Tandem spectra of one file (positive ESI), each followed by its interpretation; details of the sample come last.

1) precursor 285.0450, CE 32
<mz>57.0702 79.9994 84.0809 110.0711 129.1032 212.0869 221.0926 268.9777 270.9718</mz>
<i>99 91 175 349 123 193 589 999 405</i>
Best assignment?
Small ions: 84.0809 C5H10N+, 57.0702 C4H9+. Observed at 2.1 min.

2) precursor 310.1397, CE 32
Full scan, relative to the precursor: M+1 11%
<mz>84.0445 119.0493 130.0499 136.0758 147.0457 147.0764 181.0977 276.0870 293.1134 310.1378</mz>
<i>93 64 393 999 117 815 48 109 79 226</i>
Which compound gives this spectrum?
Fragments: 147.0764 C5H11N2O3+, 136.0758 C8H10NO+, 130.0499 C5H8NO3+, 84.0445 C4H6NO+. [M+H]+ of C14H19N3O5; probably tyrosylglutamine, NC(=O)CCC(NC(=O)C(N)Cc1ccc(O)cc1)C(=O)O or a near isomer. Likely class: Carboxylic acids and derivatives. (p = 0.77). Observed at 2.1 min.
Ranked candidates for C14H19N3O5 [M+H]+: tyrosylglutamine, NC(=O)CCC(NC(=O)C(N)Cc1ccc(O)cc1)C(=O)O: 77%; other: 23%

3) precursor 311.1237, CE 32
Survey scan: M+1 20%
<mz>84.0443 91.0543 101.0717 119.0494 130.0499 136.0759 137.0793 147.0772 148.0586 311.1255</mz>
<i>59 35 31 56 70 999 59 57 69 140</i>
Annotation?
Assigned ions: 136.0759 C8H10NO+, 130.0499 C5H8NO3+. [M+H]+ of C14H18N2O6; probably tyrosylglutamic acid, NC(Cc1ccc(O)cc1)C(=O)NC(CCC(=O)O)C(=O)O or a near isomer. (p = 0.74). Observed at 2.1 min.
Ranked candidates for C14H18N2O6 [M+H]+: tyrosylglutamic acid, NC(Cc1ccc(O)cc1)C(=O)NC(CCC(=O)O)C(=O)O: 74%; other: 26%

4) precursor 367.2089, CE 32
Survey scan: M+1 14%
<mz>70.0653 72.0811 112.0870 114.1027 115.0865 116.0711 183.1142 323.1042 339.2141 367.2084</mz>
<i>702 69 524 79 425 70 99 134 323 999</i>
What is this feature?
Assigned ions: 115.0865 C5H11N2O+, 112.0870 C5H10N3+, 70.0653 C4H8N+. Best ion formula, uncertain: C16H27N6O4+. (p = 0.79). Observed at 2.1 min.

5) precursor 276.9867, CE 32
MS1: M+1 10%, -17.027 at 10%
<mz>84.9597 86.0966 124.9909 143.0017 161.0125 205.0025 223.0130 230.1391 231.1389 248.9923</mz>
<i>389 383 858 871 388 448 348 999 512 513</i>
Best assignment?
Neutral losses: CO to 248.9923. Observed at 2.1 min.

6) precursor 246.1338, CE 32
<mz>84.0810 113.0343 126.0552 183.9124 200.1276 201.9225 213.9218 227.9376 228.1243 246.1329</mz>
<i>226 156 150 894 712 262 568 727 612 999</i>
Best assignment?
Fragment formulas: 200.1276 C10H18NO3+, 84.0810 C5H10N+. Best ion formula, uncertain: C11H20NO5+. The spectrum may be mixed. Observed at 2.1 min.

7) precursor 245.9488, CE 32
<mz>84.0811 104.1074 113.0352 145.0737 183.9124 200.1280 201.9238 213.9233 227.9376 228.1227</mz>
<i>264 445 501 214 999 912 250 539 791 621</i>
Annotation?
Reads as inorganic or metal-containing ion. This scan alone may not settle the call. (p = 0.78) The spectrum may be mixed. Observed at 2.1 min.

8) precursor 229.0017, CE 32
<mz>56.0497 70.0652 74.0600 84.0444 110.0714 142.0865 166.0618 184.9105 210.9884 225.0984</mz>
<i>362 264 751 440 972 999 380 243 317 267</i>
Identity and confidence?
No confident match or formula. The spectrum may be mixed. Observed at 2.1 min.

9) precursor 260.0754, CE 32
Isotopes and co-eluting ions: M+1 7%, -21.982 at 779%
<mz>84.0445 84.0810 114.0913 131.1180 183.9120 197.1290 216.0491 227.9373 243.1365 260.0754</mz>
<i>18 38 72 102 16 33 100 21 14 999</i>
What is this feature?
Composition C9H11N5NaO3+; not identified further. This ion alone may not settle the call. Observed at 2.1 min.

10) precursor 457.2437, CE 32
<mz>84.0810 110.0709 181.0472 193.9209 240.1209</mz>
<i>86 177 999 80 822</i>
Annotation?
Small ions: 110.0709 C5H8N3+, 84.0810 C5H10N+. Observed at 2.2 min.

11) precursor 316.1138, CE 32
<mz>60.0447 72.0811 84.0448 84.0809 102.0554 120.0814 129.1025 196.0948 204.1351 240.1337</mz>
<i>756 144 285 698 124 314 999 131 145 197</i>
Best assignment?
Small ions: 129.1025 C6H13N2O+, 84.0809 C5H10N+, 60.0447 C2H6NO+. The spectrum may be mixed. Observed at 2.2 min.

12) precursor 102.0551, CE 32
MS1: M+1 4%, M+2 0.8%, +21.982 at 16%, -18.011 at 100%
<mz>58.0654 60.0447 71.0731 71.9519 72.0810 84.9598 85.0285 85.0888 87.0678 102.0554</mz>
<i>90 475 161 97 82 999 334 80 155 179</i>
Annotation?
Main product ions: 85.0285 C4H5O2+, 60.0447 C2H6NO+, 58.0654 C3H8N+. Ion C4H8NO2+, likely [M+H]+ of C4H7NO2; structure open. Observed at 2.2 min.

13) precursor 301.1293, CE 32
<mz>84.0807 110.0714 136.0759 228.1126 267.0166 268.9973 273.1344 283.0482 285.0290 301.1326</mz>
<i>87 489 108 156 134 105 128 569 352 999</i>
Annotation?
Small ions: 136.0759 C8H10NO+, 110.0714 C5H8N3+, 84.0807 C5H10N+. The spectrum may be mixed. Observed at 2.2 min.

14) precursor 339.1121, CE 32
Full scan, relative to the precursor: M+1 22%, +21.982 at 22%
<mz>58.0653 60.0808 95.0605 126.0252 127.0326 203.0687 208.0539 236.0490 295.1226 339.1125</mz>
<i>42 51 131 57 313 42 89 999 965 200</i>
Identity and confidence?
Fragment formulas: 295.1226 C13H19N4O2S+, 236.0490 C10H10N3O2S+, 127.0326 C5H7N2S+. Best ion formula, uncertain: C14H19N4O4S+. (p = 0.85). Observed at 2.2 min.

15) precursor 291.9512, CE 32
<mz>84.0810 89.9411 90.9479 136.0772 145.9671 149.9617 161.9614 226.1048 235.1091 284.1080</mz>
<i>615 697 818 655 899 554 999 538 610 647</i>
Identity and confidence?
Reads as inorganic or metal-containing ion. (p = 0.80). Observed at 2.2 min.

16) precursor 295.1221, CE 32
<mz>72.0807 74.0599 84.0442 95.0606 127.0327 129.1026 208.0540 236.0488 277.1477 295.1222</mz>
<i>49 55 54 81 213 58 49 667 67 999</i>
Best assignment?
Formula candidates: C13H19N4O2S+ 0.29. Neutral losses: C3H9N to 236.0488. Small ions: 129.1026 C6H13N2O+, 95.0606 C5H7N2+, 74.0599 C3H8NO+. The spectrum may be mixed. Observed at 2.2 min.

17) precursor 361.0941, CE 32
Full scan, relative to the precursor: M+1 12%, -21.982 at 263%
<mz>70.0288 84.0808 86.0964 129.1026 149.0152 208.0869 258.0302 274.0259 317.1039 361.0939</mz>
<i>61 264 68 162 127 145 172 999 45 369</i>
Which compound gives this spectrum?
Best ion formula, uncertain: C14H18N4NaO4S+. This ion alone may not settle the call. (p = 0.83). Observed at 2.2 min.

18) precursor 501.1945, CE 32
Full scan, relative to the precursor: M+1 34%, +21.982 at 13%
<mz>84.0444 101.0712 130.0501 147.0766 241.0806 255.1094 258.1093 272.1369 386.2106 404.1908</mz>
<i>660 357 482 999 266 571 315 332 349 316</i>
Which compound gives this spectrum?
Small ions: 147.0766 C5H11N2O3+, 130.0501 C5H8NO3+, 84.0444 C4H6NO+. Observed at 2.3 min.

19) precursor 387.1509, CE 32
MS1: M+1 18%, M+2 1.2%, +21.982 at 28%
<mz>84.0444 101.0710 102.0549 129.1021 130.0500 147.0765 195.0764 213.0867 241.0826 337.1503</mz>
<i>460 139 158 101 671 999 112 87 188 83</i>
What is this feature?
Main product ions: 241.0826 C10H13N2O5+, 147.0765 C5H11N2O3+, 130.0500 C5H8NO3+, 102.0549 C4H8NO2+, 101.0710 C4H9N2O+, 84.0444 C4H6NO+. Composition C15H23N4O8+; not identified further. (p = 0.99). Observed at 2.3 min.
Ranked candidates: Glu-Glu-Gln, NC(=O)CCC(NC(=O)C(CCC(=O)O)NC(=O)C(N)CCC(=O)O)C(=O)O as [M+H-H2O]+: 20%; NC(=O)CCC(NC(=O)C(CCC(=O)O)NC(=O)C1CCC(=O)N1)C(=O)O as [M+H]+ (in silico): 9%; other: 71%

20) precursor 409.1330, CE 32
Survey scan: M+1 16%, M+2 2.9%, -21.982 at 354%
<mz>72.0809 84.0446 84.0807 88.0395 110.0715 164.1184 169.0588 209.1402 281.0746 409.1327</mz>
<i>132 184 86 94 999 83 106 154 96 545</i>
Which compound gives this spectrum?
Ion C15H22N4NaO8+, likely [M+Na]+ of C15H22N4O8; structure open. This scan alone may not settle the call. (p = 0.91). Observed at 2.3 min.
Ranked candidates for C15H22N4O8 [M+Na]+: NC(=O)CCC(NC(=O)C(CCC(=O)O)NC(=O)C1CCC(=O)N1)C(=O)O (in silico): 17%; other: 83%

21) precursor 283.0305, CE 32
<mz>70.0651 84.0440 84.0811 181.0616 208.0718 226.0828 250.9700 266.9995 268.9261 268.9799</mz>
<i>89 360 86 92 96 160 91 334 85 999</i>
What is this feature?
Reads as inorganic or metal-containing ion. This scan alone may not settle the call. (p = 0.78) The spectrum may be mixed. Observed at 2.4 min.

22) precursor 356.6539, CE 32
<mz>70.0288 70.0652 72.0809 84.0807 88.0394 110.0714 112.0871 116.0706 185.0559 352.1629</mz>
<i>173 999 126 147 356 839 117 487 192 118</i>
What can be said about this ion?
Small ions: 116.0706 C5H10NO2+, 110.0714 C5H8N3+, 70.0652 C4H8N+. The spectrum may be mixed. Observed at 2.4 min.

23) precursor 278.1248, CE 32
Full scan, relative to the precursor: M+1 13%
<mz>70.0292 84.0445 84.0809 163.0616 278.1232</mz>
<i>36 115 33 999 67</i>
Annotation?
Fragment formulas: 163.0616 C7H7N4O+, 84.0445 C4H6NO+. [M+H]+ of C12H15N5O3, probably Queuine, Nc1nc2[nH]cc(CNC3C=CC(O)C3O)c2c(=O)[nH]1. (p = 0.80). Observed at 2.4 min.
Ranked candidates for C12H15N5O3 [M+H]+: Queuine, Nc1nc2[nH]cc(CNC3C=CC(O)C3O)c2c(=O)[nH]1: 80%; other: 20%

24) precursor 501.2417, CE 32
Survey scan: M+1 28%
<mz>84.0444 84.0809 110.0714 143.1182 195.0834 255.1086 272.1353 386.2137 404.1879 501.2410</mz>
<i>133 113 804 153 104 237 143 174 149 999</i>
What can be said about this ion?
Ion C19H33N8O8+, likely [M+H]+ of C19H32N8O8; structure open. This scan alone may not settle the call. (p = 0.92). Observed at 2.4 min.
Ranked candidates for C19H32N8O8 [M+H]+: N=C(N)NCCCC(NC(=O)C(N)CC(=O)O)C(=O)NC(CC(N)=O)C(=O)N1CCCC1C(=O)O (in silico): 19%; other: 81%

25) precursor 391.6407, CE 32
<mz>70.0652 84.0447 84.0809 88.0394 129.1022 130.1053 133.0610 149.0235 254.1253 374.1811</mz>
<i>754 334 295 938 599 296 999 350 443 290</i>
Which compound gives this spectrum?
Small ions: 129.1022 C6H13N2O+, 88.0394 C3H6NO2+, 70.0652 C4H8N+. The spectrum may be mixed. Observed at 2.4 min.

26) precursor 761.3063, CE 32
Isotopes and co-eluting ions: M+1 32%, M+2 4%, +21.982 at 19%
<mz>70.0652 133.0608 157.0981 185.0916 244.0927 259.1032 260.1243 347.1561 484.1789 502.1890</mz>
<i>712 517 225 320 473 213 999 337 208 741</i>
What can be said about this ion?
Fragments: 260.1243 C10H18N3O5+, 244.0927 C9H14N3O5+, 133.0608 C4H9N2O3+, 70.0652 C4H8N+. Ion C28H45N10O15+, likely [M+H]+ of C28H44N10O15; structure open. (p = 0.83). Observed at 2.4 min.
Ranked candidates for C28H44N10O15 [M+H]+: NC(=O)CCC(NC(=O)C(N)CC(=O)O)C(=O)NCC(=O)NC(CC(N)=O)C(=O)NC(CO)C(=O)N1CCCC1C(=O)NC(CO)C(=O)NCC(=O)O (in silico): 11%; other: 89%

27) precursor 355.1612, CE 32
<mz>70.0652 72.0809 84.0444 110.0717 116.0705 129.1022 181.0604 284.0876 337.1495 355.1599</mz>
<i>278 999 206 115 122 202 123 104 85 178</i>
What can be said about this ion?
Ion C15H23N4O6+, likely [M+H]+ of C15H22N4O6; structure open. (p = 0.76) The spectrum may be mixed. Observed at 2.5 min.

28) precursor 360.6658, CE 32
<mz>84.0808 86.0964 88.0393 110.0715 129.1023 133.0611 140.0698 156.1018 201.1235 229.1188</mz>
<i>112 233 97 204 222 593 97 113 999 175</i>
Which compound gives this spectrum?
Small ions: 129.1023 C6H13N2O+, 110.0715 C5H8N3+, 86.0964 C5H12N+. The spectrum may be mixed. Observed at 2.5 min.

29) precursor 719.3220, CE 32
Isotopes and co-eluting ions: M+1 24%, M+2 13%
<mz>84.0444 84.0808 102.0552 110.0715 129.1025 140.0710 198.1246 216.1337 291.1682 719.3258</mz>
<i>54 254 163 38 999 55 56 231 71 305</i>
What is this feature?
Assigned ions: 216.1337 C9H18N3O3+, 129.1025 C6H13N2O+, 84.0808 C5H10N+. Best ion formula, uncertain: C28H47N8O14+. (p = 0.58). Observed at 2.5 min.

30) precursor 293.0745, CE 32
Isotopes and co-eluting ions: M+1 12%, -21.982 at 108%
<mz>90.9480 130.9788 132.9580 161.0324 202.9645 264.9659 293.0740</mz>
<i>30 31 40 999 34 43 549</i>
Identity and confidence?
Ion C11H14N2NaO6+, likely [M+Na]+ of C11H14N2O6; structure open. (p = 0.83). Observed at 2.5 min.

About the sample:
Instrument: Thermo Q Exactive HF-X Orbitrap
Run type: pooled QC
Sample metadata: material: Seminal plasma; chromatography: Reversed phase; Acquity UPLC HSS T3 C18 (100 x 2.1mm, 1.8um)
Study: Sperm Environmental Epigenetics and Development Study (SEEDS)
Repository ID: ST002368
